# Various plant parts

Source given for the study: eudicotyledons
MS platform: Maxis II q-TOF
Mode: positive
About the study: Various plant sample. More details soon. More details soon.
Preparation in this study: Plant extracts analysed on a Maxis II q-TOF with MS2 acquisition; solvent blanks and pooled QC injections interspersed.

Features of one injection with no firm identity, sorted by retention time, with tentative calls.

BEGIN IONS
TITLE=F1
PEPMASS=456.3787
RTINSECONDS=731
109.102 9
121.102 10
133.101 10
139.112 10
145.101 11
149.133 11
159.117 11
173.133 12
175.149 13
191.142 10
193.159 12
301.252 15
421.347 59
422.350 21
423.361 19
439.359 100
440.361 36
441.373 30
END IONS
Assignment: Ion formula probably C30H50NO2+. Another ion of the same compound would help confirm this.
Assigned peaks: 109.102 = C8H13+; 133.101 = C10H13+; 139.112 = C9H15O+; 145.101 = C11H13+; 159.117 = C12H15+; 173.133 = C13H17+; 191.142 = C13H19O+; 193.159 = C13H21O+; 301.252 = C21H33O+; 421.347 = C30H45O+ (loss of H2O + NH3); 439.359 = C30H47O2+ (loss of NH3)

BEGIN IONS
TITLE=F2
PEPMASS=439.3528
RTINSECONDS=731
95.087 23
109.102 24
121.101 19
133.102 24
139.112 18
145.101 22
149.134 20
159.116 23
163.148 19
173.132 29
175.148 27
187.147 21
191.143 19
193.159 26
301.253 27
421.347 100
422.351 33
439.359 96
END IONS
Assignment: Ion formula probably C30H47O2+. A better scan would help confirm this.
Assigned peaks: 95.087 = C7H11+; 109.102 = C8H13+; 133.102 = C10H13+; 139.112 = C9H15O+; 145.101 = C11H13+; 159.116 = C12H15+; 173.132 = C13H17+; 187.147 = C14H19+; 191.143 = C13H19O+; 193.159 = C13H21O+; 301.253 = C21H33O+; 421.347 = C30H45O+ (loss of H2O); 439.359 = precursor

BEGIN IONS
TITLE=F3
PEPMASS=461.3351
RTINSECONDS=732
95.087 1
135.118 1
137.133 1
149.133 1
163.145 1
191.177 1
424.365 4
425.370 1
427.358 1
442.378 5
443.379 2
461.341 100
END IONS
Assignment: Ion formula probably C30H46NaO2+. Another ion of the same compound would help confirm this.

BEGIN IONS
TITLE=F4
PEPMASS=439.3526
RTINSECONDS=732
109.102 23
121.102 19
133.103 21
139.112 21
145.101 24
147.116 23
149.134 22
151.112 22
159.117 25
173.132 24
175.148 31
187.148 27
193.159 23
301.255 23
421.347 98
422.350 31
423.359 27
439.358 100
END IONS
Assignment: Ion formula probably C30H47O2+.
Assigned peaks: 109.102 = C8H13+; 139.112 = C9H15O+; 145.101 = C11H13+; 147.116 = C11H15+; 151.112 = C10H15O+; 159.117 = C12H15+; 173.132 = C13H17+; 187.148 = C14H19+; 193.159 = C13H21O+; 301.255 = C21H33O+; 421.347 = C30H45O+ (loss of H2O); 439.358 = precursor

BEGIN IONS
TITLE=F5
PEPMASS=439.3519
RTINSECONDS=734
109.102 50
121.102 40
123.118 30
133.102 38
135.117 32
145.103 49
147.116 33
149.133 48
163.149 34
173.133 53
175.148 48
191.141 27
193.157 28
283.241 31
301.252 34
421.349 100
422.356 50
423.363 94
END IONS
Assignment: Ion formula probably C30H47O2+. A better scan would help confirm this.
Assigned peaks: 109.102 = C8H13+; 133.102 = C10H13+; 147.116 = C11H15+; 173.133 = C13H17+; 191.141 = C13H19O+; 193.157 = C13H21O+; 283.241 = C21H31+; 301.252 = C21H33O+; 421.349 = C30H45O+ (loss of H2O)

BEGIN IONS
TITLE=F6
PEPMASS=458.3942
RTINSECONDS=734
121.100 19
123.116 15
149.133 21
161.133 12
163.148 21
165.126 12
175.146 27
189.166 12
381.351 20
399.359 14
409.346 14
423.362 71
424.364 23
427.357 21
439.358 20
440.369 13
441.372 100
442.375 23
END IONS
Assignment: Ion C30H52NO2+, likely [M+NH4]+ of C30H48O2; structure open. A better scan would help confirm this.
Assigned peaks: 165.126 = C11H17O+; 189.166 = C14H21+; 381.351 = C28H45+ (loss of C2H7NO2); 399.359 = C28H47O+ (loss of C2H5NO); 409.346 = C29H45O+ (loss of CH7NO); 423.362 = C30H47O+ (loss of H2O + NH3); 427.357 = C29H47O2+ (loss of CH5N); 441.372 = C30H49O2+ (loss of NH3)

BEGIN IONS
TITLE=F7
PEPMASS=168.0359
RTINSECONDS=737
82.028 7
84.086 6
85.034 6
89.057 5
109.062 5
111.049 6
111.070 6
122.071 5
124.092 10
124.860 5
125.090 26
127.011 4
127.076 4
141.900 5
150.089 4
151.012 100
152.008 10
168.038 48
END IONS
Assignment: Formula candidates: C4H7N3NaO3+ (39% of fragment height).

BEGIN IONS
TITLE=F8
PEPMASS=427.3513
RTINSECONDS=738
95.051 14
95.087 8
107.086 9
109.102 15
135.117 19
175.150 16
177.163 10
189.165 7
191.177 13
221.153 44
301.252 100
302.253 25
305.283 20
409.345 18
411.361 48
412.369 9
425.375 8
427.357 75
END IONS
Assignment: Composition C29H47O2+; not identified further. A better scan would help confirm this.
Assigned peaks: 95.051 = C6H7O+; 107.086 = C8H11+; 109.102 = C8H13+; 177.163 = C13H21+; 189.165 = C14H21+; 221.153 = C14H21O2+; 301.252 = C21H33O+; 305.283 = C21H37O+; 409.345 = C29H45O+ (loss of H2O); 427.357 = precursor

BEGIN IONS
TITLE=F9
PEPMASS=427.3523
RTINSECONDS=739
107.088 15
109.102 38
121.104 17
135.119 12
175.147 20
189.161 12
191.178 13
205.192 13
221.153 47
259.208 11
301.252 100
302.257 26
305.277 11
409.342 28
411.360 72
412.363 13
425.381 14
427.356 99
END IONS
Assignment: Ion formula probably C29H47O2+. A better scan would help confirm this.
Assigned peaks: 109.102 = C8H13+; 189.161 = C14H21+; 221.153 = C14H21O2+; 259.208 = C18H27O+; 301.252 = C21H33O+; 409.342 = C29H45O+ (loss of H2O); 427.356 = precursor

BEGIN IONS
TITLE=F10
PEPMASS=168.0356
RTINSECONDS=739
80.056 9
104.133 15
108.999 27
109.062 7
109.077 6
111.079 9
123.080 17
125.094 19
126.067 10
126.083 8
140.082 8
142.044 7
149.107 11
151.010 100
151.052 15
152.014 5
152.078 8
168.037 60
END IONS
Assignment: Neutral losses: NH3 to 151.010.

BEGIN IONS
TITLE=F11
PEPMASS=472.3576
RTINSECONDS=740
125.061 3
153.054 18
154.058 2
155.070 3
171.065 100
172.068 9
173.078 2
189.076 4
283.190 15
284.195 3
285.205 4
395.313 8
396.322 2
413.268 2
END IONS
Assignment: Ion formula probably C26H50NO6+. A better scan would help confirm this.
Assigned peaks: 153.054 = C8H9O3+; 171.065 = C8H11O4+; 189.076 = C8H13O5+; 283.190 = C16H27O4+; 395.313 = C24H43O4+ (loss of C2H7NO2)

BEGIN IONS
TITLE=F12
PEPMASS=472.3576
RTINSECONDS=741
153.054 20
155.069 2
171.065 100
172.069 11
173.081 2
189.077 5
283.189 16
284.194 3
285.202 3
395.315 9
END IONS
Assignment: Ion formula probably C26H50NO6+.
Assigned peaks: 153.054 = C8H9O3+; 171.065 = C8H11O4+; 189.077 = C8H13O5+; 283.189 = C16H27O4+; 395.315 = C24H43O4+ (loss of C2H7NO2)

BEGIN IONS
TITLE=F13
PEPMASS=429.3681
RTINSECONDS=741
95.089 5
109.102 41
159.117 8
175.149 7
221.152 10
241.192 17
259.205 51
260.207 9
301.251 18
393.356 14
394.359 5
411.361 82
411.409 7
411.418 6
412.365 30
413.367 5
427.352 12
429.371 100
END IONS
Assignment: Ion formula probably C29H49O2+.
Assigned peaks: 109.102 = C8H13+; 159.117 = C12H15+; 221.152 = C14H21O2+; 259.205 = C18H27O+; 301.251 = C21H33O+; 411.361 = C29H47O+ (loss of H2O); 429.371 = precursor

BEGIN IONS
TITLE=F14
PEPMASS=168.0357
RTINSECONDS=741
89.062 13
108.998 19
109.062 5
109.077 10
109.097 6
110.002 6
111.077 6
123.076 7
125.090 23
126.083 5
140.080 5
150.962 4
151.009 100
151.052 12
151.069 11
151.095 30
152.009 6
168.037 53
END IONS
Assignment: Neutral losses: NH3 to 151.009.

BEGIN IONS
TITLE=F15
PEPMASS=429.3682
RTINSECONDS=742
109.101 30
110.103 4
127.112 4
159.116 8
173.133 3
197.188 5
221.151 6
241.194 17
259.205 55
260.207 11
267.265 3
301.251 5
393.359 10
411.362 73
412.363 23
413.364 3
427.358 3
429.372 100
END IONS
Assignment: Ion formula probably C29H49O2+.
Assigned peaks: 109.101 = C8H13+; 127.112 = C8H15O+; 159.116 = C12H15+; 173.133 = C13H17+; 197.188 = C13H25O+; 221.151 = C14H21O2+; 241.194 = C18H25+; 259.205 = C18H27O+; 301.251 = C21H33O+; 411.362 = C29H47O+ (loss of H2O); 429.372 = precursor

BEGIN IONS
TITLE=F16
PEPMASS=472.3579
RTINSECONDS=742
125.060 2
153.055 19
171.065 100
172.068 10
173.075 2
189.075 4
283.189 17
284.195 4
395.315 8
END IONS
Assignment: Ion formula probably C26H50NO6+. A better scan would help confirm this.
Assigned peaks: 153.055 = C8H9O3+; 171.065 = C8H11O4+; 283.189 = C16H27O4+; 395.315 = C24H43O4+ (loss of C2H7NO2)

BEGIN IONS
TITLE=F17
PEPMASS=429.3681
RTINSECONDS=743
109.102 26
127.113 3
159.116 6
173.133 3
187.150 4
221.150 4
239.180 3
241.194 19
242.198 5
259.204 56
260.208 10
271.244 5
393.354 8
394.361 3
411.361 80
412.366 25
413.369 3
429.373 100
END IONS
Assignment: Ion formula probably C29H49O2+.
Assigned peaks: 109.102 = C8H13+; 127.113 = C8H15O+; 159.116 = C12H15+; 241.194 = C18H25+; 259.204 = C18H27O+; 271.244 = C20H31+; 393.354 = C29H45+ (loss of 2 H2O); 411.361 = C29H47O+ (loss of H2O); 429.373 = precursor

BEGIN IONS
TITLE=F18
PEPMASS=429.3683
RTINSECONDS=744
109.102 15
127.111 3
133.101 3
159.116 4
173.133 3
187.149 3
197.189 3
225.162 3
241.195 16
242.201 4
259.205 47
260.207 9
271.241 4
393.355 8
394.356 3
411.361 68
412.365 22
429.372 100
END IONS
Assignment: Ion formula probably C29H49O2+.
Assigned peaks: 109.102 = C8H13+; 127.111 = C8H15O+; 133.101 = C10H13+; 159.116 = C12H15+; 173.133 = C13H17+; 197.189 = C13H25O+; 225.162 = C17H21+; 241.195 = C18H25+; 259.205 = C18H27O+; 271.241 = C20H31+; 393.355 = C29H45+ (loss of 2 H2O); 411.361 = C29H47O+ (loss of H2O); 429.372 = precursor

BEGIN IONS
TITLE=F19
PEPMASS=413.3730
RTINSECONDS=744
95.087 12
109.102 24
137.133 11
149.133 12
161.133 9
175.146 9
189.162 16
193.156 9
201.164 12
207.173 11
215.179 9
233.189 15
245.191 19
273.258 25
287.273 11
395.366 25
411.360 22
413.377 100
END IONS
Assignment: Formula candidates: C29H49O+ (92% of fragment height); C24H49N2O3+ (82% of fragment height). If C29H49O+: fragment formulas: 395.366 C29H47+, 287.273 C21H35+, 273.258 C20H33+, 245.191 C17H25O+, 233.189 C16H25O+, 215.179 C16H23+, 207.173 C14H23O+, 201.164 C15H21+, 193.156 C13H21O+, 189.162 C14H21+, 137.133 C10H17+, 109.102 C8H13+, 95.087 C7H11+.

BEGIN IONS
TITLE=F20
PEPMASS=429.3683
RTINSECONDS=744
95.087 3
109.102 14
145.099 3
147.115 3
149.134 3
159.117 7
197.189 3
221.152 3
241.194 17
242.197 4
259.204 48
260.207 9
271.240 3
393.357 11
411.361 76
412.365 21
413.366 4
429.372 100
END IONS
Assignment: Ion formula probably C29H49O2+.
Assigned peaks: 109.102 = C8H13+; 145.099 = C11H13+; 159.117 = C12H15+; 197.189 = C13H25O+; 221.152 = C14H21O2+; 241.194 = C18H25+; 259.204 = C18H27O+; 271.240 = C20H31+; 411.361 = C29H47O+ (loss of H2O); 429.372 = precursor

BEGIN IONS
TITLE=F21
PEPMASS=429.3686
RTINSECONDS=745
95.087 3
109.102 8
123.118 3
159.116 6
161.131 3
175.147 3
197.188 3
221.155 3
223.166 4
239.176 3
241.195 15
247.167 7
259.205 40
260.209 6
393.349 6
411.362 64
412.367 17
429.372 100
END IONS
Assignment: Ion formula probably C29H49O2+.
Assigned peaks: 109.102 = C8H13+; 159.116 = C12H15+; 197.188 = C13H25O+; 221.155 = C14H21O2+; 241.195 = C18H25+; 247.167 = C16H23O2+; 259.205 = C18H27O+; 393.349 = C29H45+ (loss of 2 H2O); 411.362 = C29H47O+ (loss of H2O); 429.372 = precursor

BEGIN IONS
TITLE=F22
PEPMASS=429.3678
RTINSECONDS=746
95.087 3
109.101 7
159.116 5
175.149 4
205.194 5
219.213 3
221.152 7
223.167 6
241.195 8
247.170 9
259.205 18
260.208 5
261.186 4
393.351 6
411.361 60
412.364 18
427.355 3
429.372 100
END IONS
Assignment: Ion formula probably C29H49O2+.
Assigned peaks: 95.087 = C7H11+; 109.101 = C8H13+; 159.116 = C12H15+; 205.194 = C15H25+; 219.213 = C16H27+; 221.152 = C14H21O2+; 223.167 = C14H23O2+; 241.195 = C18H25+; 247.170 = C16H23O2+; 259.205 = C18H27O+; 261.186 = C17H25O2+; 393.351 = C29H45+ (loss of 2 H2O); 411.361 = C29H47O+ (loss of H2O); 429.372 = precursor

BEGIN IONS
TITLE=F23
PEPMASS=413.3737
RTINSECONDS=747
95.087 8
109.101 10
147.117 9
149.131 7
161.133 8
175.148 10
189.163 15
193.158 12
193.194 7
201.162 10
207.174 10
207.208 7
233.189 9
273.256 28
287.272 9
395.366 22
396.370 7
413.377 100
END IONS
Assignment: Formula candidates: C29H49O+ (96% of fragment height); C24H49N2O3+ (87% of fragment height). If C29H49O+: main product ions: 395.366 C29H47+, 287.272 C21H35+, 273.256 C20H33+, 233.189 C16H25O+, 207.208 C15H27+, 207.174 C14H23O+, 201.162 C15H21+, 193.194 C14H25+, 193.158 C13H21O+, 189.163 C14H21+, 147.117 C11H15+, 109.101 C8H13+, 95.087 C7H11+.

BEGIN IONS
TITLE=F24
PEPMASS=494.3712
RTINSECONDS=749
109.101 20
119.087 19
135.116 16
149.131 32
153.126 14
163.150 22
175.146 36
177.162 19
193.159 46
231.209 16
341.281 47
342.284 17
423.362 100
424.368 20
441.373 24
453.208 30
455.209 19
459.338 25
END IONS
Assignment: Fragments with one fitting formula: 109.101 C8H13+.

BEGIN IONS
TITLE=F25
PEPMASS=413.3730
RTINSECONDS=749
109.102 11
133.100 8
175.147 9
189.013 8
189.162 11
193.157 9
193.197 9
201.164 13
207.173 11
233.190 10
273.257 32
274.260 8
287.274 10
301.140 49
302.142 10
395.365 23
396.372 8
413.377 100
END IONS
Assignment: Neutral losses: H2O to 395.365. Fragments with one fitting formula: 109.102 C8H13+.
